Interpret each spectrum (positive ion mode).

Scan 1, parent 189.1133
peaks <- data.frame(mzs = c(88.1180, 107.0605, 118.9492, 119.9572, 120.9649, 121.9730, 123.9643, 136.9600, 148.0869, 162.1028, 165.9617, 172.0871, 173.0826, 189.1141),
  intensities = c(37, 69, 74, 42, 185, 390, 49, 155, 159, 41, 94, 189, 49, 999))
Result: Likely inorganic or metal-containing ion. Elutes at 562 s.

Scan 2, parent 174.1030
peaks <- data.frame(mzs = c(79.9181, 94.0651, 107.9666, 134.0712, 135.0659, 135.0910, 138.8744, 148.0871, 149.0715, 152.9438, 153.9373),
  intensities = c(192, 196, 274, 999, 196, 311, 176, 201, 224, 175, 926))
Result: Best ion formula, uncertain: C10H12N3+. This scan alone may not settle the call. Some main peaks are unassigned, so the spectrum may be mixed. Elutes at 556 s.

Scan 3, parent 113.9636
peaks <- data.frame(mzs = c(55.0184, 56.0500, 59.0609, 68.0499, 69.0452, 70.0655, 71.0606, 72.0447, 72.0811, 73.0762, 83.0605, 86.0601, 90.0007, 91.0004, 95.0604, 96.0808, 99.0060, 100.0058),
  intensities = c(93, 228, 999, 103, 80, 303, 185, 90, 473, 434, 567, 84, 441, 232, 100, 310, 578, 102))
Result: No confident match or formula. Elutes at 559 s.

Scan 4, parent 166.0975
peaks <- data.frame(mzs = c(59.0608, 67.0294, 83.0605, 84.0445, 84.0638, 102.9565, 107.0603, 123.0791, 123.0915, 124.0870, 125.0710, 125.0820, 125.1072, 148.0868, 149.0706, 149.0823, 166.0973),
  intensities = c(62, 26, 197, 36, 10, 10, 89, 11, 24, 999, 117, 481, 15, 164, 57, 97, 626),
  ion = c("C2H7N2+ (loss of C6H5NO)", NA, "C4H7N2+ (loss of C4H5NO)", NA, NA, NA, "C6H7N2+ (loss of C2H5NO)", NA, NA, "C6H10N3+ (loss of C2H2O)", "C6H9N2O+ (loss of C2H3N)", NA, NA, "C8H10N3+ (loss of H2O)", "C8H9N2O+ (loss of NH3)", NA, "C8H12N3O+ precursor"))
Result: C8H12N3O+; most likely C8H11N3O as [M+H]+. No structure assigned. Elutes at 561 s.
Structure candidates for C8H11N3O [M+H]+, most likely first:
  N-(2,5-dimethylpyrimidin-4-yl)acetamide, CC(=O)Nc1nc(C)ncc1C (in silico), p=0.09
  CC(=O)Nc1cnc(C)nc1C (in silico), p=0.04
  CC(=O)Nc1nc(C)cnc1C (in silico), p=0.04
  none of these, p=0.83

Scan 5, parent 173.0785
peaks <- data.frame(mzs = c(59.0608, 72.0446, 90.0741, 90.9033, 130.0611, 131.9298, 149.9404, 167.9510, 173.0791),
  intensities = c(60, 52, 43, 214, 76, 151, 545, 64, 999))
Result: Likely inorganic or metal-containing ion. This scan alone may not settle the call. Elutes at 558 s.

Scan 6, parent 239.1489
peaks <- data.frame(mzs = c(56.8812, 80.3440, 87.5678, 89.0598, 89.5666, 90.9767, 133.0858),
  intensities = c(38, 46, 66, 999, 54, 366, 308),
  ion = c(NA, NA, NA, "C4H9O2+ (piece *CCOCCO)", NA, NA, "C6H13O3+ (piece *CCOCCOCCO)"))
Result: [M+H]+ of C10H22O6, probably pentaethylene glycol, OCCOCCOCCOCCOCCO. Likely class: Organooxygen compounds. Elutes at 554 s.
Structure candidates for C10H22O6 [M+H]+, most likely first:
  pentaethylene glycol, OCCOCCOCCOCCOCCO, p=0.88
  none of these, p=0.12

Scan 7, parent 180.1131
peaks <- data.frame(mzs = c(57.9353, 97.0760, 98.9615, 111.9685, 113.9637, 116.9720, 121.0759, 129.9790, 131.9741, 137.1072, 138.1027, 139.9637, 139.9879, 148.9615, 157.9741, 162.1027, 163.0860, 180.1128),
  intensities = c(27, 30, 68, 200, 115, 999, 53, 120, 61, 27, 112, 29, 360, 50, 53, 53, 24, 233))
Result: Best ion formula, uncertain: C9H14N3O+. Another ion of the same compound would help confirm this. Some main peaks are unassigned, so the spectrum may be mixed. Elutes at 555 s.

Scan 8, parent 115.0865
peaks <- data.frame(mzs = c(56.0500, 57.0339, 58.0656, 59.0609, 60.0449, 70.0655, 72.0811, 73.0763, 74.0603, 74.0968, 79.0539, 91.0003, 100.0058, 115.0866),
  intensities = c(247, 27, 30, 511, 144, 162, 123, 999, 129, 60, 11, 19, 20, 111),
  ion = c("C3H6N+ (loss of C2H5NO)", NA, NA, "C2H7N2+ (loss of C3H4O)", "C2H6NO+ (loss of C3H5N)", "C4H8N+ (loss of CH3NO)", "C4H10N+ (loss of HNCO)", "C3H9N2+ (loss of C2H2O)", "C3H8NO+ (loss of C2H3N)", NA, NA, NA, NA, "C5H11N2O+ precursor"))
Result: C5H11N2O+; most likely C5H10N2O as [M+H]+. No structure assigned. Elutes at 562 s.
Structure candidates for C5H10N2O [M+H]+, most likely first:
  N-(1-aminopropylidene)acetamide, CCC(N)=NC(C)=O, p=0.08
  N-ethanimidoyl-N-methylacetamide, CC(=N)N(C)C(C)=O, p=0.05
  none of these, p=0.87

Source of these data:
Source: Rattus norvegicus
MS platform: maXis
Preparation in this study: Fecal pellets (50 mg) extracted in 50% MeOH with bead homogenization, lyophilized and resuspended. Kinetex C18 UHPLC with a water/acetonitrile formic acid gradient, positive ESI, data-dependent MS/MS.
Material: feces
Method: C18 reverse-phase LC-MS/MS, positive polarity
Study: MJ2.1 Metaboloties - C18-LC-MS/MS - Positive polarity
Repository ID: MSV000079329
